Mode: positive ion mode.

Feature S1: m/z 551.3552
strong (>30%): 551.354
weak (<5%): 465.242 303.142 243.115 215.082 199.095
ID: Best ion formula, uncertain: C31H51O8+. A better scan would help confirm this. (p = 0.78). Observed at 8.5 min.
Peaks:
- 199.095: C10H15O4+
- 243.115: C19H15+
- 303.142: C14H23O7+
- 465.242: C25H37O8+ loss of C6H14
- 551.354: precursor

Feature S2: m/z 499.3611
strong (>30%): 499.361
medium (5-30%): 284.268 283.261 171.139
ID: C26H52NaO7+; most likely C26H52O7 as [M+Na]+. No structure assigned. (p = 0.79). Observed at 10.5 min.
Peaks:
- 171.139: C10H19O2+
- 283.261: C18H35O2+
- 499.361: precursor
Candidates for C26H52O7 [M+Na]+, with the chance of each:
- 46% CCCCCCCCCCCCCCCC(=O)OCCOCCOCCOCCOCCO
- 7% CCCCCCCCOCCOCCOCCOCCOCCOC(=O)CCCCCCC
- 47% none of these

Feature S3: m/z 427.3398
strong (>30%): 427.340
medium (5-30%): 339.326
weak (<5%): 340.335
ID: [M+Na]+ of C23H48O5; a weak lead is 2-[2-[2-(2-pentadecoxyethoxy)ethoxy]ethoxy]ethanol, CCCCCCCCCCCCCCCOCCOCCOCCOCCO or something close to it. Another ion of the same compound would help confirm this. (p = 0.62). Observed at 10.2 min.
Peaks:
- 339.326: C22H43O2+ loss of CH5NaO3
- 427.340: precursor

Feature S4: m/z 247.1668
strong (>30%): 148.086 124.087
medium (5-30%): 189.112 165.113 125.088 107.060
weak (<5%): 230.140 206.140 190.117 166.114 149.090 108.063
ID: Best ion formula, uncertain: C12H19N6+. (p = 0.74). Observed at 14.3 min.
Peaks:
- 107.060: C6H7N2+ loss of C6H12N4
- 124.087: C6H10N3+ loss of C6H9N3
- 148.086: C8H10N3+ loss of C4H9N3
- 165.113: C8H13N4+ loss of C4H6N2
- 189.112: C10H13N4+ loss of C2H6N2

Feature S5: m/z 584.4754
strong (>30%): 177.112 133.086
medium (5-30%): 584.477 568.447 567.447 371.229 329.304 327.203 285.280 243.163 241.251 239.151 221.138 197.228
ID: [M+NH4]+ of C30H62O9; a weak lead is CCCCCCCCCCCCCCOCCOCCOCCOCCOCCOCCOCCOCCO or something close to it. (p = 0.52). Observed at 9.6 min.
Peaks:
- 133.086: C6H13O3+
- 177.112: C8H17O4+
- 197.228: C14H29+
- 221.138: C10H21O5+
- 241.251: C16H33O+
- 285.280: C18H37O2+
- 327.203: C14H31O8+
- 371.229: C16H35O9+
- 567.447: C30H63O9+ loss of NH3
- 568.447: C29H62NO9+ loss of CH4
- 584.477: precursor
Candidates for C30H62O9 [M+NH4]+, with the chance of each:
- 52% CCCCCCCCCCCCCCOCCOCCOCCOCCOCCOCCOCCOCCO
- 48% none of these

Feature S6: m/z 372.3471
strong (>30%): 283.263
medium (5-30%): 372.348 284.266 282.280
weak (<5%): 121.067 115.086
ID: C22H46NO3+; most likely C22H46NO3 as [M]+. No structure assigned. (p = 0.71). Observed at 8.6 min.
Peaks:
- 282.280: C18H36NO+ loss of C4H10O2
- 283.263: C18H35O2+ loss of C4H11NO
- 372.348: precursor
Candidates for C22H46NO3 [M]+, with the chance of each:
- 49% 2-hexadecanoyloxyethyl-(2-hydroxyethyl)-dimethylazanium, CCCCCCCCCCCCCCCC(=O)OCC[N+](C)(C)CCO
- 51% none of these

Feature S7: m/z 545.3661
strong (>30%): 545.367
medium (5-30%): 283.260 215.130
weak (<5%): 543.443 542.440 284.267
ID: [M+Na]+ of C27H54O9; a weak lead is CCCCCCCCCCCC(=O)OCCOCCOCCOCCOCCOCCOCCOC or something close to it. Another ion of the same compound would help confirm this. (p = 0.63). Observed at 9.0 min.
Peaks:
- 215.130: C11H19O4+
- 283.260: C18H35O2+
- 545.367: precursor

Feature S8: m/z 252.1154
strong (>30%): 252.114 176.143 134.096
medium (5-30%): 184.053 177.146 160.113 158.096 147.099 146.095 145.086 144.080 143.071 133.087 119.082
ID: Formula candidates: C14H19ClNO+, score 0.24; C12H18N3OS+, score 0.17. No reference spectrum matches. Observed at 14.2 min.

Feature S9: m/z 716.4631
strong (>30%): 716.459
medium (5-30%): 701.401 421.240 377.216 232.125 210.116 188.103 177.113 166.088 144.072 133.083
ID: Best ion formula, uncertain: C34H70NO12S+. A better scan would help confirm this. (p = 0.75). Observed at 9.9 min.
Peaks:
- 177.113: C8H17O4+
- 210.116: C8H20NO3S+
- 421.240: C20H37O9+
- 716.459: precursor

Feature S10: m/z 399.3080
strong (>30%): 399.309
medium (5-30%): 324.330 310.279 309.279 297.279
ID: [M+Na]+ of C21H44O5; a weak lead is 2-[2-[2-(2-tridecan-7-yloxyethoxy)ethoxy]ethoxy]ethanol, CCCCCCC(CCCCCC)OCCOCCOCCOCCO or something close to it. Class: Organooxygen compounds. Another ion of the same compound would help confirm this. (p = 0.51). Observed at 8.9 min.
Peaks:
- 297.279: C19H37O2+ loss of C2H7NaO3
- 399.309: precursor

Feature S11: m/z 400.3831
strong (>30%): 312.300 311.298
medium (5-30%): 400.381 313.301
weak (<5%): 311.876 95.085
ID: Composition C24H50NO3+; not identified further. Much of the strong signal is not assigned to this ion. Observed at 9.0 min.

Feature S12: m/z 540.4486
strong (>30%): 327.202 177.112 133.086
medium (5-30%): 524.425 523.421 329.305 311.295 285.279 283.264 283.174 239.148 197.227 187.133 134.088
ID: C28H62NO8+; most likely C28H58O8 as [M+NH4]+. No structure assigned. A better scan would help confirm this. (p = 0.83). Observed at 9.7 min.
Peaks:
- 187.133: C10H19O3+
- 197.227: C14H29+
- 239.148: C10H23O6+
- 283.174: C12H27O7+
- 283.264: C18H35O2+
- 285.279: C18H37O2+
- 327.202: C14H31O8+
- 523.421: C28H59O8+ loss of NH3
Candidates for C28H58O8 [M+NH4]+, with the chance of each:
- 36% CCCCCCCCCCCCCCOCCOCCOCCOCCOCCOCCOCCO
- 64% none of these

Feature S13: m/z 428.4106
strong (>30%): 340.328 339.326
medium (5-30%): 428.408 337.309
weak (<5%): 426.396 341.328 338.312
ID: C26H54NO3+; most likely C26H54NO3 as [M]+. No structure assigned. (p = 0.81). Observed at 9.4 min.
Peaks:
- 339.326: C22H43O2+ loss of C4H11NO
- 428.408: precursor
Candidates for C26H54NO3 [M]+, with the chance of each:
- 17% CCCCCCCCCCCCCCCCCCCC(=O)OCC[N+](C)(C)CCO (in silico)
- 83% none of these

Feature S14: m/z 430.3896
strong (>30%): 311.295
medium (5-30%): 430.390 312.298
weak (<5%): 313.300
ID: [M]+ of C25H52NO4; a weak lead is bis(2-hydroxyethyl)-methyl-(2-octadecanoyloxyethyl)azanium, CCCCCCCCCCCCCCCCCC(=O)OCC[N+](C)(CCO)CCO or something close to it. (p = 0.62). Observed at 8.9 min.
Peaks:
- 311.295: C20H39O2+ loss of C5H13NO2
- 430.390: precursor
Candidates, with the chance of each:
- 62% bis(2-hydroxyethyl)-methyl-(2-octadecanoyloxyethyl)azanium, CCCCCCCCCCCCCCCCCC(=O)OCC[N+](C)(CCO)CCO as [M]+
- 4% 2-(2-prop-2-enoxyethoxy)ethyl octadecanoate, C=CCOCCOCCOC(=O)CCCCCCCCCCCCCCCCC as [M+NH4]+
- 3% 2-[2-[2-(methylamino)ethoxy]ethoxy]ethyl octadecanoate, CCCCCCCCCCCCCCCCCC(=O)OCCOCCOCCNC as [M+H]+
- 31% none of these

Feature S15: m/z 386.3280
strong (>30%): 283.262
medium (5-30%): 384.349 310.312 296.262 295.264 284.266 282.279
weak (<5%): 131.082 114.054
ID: Losses from the precursor: C3H9NO2 to 295.264. Formula candidates: C22H44NO4+, score 0.58. Top candidate: [M+H]+ of C22H43NO4. If C22H44NO4+: assigned ions: 310.312 C20H40NO+, 295.264 C19H35O2+, 283.262 C18H35O2+, 282.279 C18H36NO+, 114.054 C5H8NO2+. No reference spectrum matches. Observed at 8.4 min.

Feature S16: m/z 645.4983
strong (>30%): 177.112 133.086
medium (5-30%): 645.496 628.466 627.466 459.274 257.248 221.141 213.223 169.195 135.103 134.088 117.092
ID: Small ions: 169.195 C12H25+. Formula candidates: C35H70N2O6P+, score 0.08. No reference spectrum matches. Observed at 8.7 min.

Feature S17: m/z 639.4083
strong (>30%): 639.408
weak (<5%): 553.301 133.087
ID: [M+Na]+ of C33H60O10, probably Nonoxynol-9, CCCCCCCCCc1ccc(OCCOCCOCCOCCOCCOCCOCCOCCOCCO)cc1. (p = 0.80). Observed at 8.5 min.
Peaks:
- 133.087: C6H13O3+ (*CCOCCOCCO)
- 553.301: C27H46NaO10+ loss of C6H14
- 639.408: precursor
Candidates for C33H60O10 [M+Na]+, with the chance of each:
- 80% Nonoxynol-9, CCCCCCCCCc1ccc(OCCOCCOCCOCCOCCOCCOCCOCCOCCO)cc1
- 20% none of these

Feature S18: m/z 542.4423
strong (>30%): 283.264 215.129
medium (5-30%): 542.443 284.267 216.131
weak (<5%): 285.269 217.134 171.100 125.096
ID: Best ion formula, uncertain: C31H60NO6+. (p = 0.67). Observed at 8.9 min.
Peaks:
- 215.129: C11H19O4+
- 283.264: C18H35O2+
- 542.443: precursor
Candidates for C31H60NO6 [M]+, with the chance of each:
- 15% CCCCCCCCCCCCCCCC(=O)OCC[N+](C)(C)CCOC(=O)CCCCCCCC(=O)O (in silico)
- 85% none of these

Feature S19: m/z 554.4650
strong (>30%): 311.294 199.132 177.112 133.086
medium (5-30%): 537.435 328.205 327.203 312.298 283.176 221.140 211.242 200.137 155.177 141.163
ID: C29H64NO8+; most likely C29H60O8 as [M+NH4]+. No structure assigned. A better scan would help confirm this. (p = 0.87). Observed at 10.1 min.
Peaks:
- 141.163: C10H21+
- 199.132: C11H19O3+
- 211.242: C15H31+
- 283.176: C12H27O7+
- 327.203: C14H31O8+
- 537.435: C29H61O8+ loss of NH3
Candidates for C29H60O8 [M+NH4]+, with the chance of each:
- 44% CCCCCCCCCCCCCCCOCCOCCOCCOCCOCCOCCOCCO
- 56% none of these

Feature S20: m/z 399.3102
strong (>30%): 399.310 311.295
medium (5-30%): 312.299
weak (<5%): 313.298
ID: C21H44NaO5+; most likely C21H44O5 as [M+Na]+. No structure assigned. Another ion of the same compound would help confirm this. (p = 0.74). Observed at 9.3 min.
Peaks:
- 311.295: C20H39O2+ loss of CH5NaO3
- 399.310: precursor

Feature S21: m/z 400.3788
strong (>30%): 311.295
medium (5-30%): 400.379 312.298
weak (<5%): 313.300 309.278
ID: [M]+ of C24H50NO3; a weak lead is 2-hydroxyethyl-dimethyl-(2-octadecanoyloxyethyl)azanium, CCCCCCCCCCCCCCCCCC(=O)OCC[N+](C)(C)CCO or something close to it. (p = 0.59). Observed at 9.0 min.
Peaks:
- 311.295: C20H39O2+ loss of C4H11NO
- 400.379: precursor
Candidates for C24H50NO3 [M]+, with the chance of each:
- 59% 2-hydroxyethyl-dimethyl-(2-octadecanoyloxyethyl)azanium, CCCCCCCCCCCCCCCCCC(=O)OCC[N+](C)(C)CCO
- 41% none of these

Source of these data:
Study organism: Homo sapiens
Acquired on: maXis
Health: no asthma
Material: child mattress dust
Study: Mattress Dust
Tags: asthma
Accession: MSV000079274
